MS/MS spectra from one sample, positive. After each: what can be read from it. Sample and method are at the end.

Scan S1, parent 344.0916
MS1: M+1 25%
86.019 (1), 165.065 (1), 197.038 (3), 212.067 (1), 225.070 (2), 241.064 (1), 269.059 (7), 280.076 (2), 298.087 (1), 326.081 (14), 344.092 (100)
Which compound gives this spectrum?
Precursor loses H2O to 326.081, CH2O2 + H2O to 280.076, C2H5NO2 to 269.059. Main product ions: 326.081 C13H16N3O5S+, 269.059 C11H13N2O4S+. Best ion formula, uncertain: C13H18N3O6S+. Confidence 0.51. It comes off at 8.6 min. CE 30.

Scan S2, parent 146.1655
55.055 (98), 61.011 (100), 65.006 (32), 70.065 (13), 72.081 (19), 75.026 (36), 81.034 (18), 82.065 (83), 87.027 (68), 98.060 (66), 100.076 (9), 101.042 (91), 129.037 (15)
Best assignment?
Assigned ions: 72.081 C4H10N+, 55.055 C4H7+. Best ion formula, uncertain: C7H20N3+. Much of the strong signal is not assigned to this ion. The spectrum may be mixed. It comes off at 8.6 min. CE 30.

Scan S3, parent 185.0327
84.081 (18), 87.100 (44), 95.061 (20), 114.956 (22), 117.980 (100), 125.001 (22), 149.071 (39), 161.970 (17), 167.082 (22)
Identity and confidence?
No confident formula. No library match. It comes off at 8.6 min. CE 30.

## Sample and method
Sample origin: Arabidopsis thaliana
Mass spectrometer: Thermo Q Exactive HF hybrid Orbitrap
Material: plant tissue
Method: HILIC amide, positive mode
Dataset: Arabidopsis Nit1 knockout metabolomics
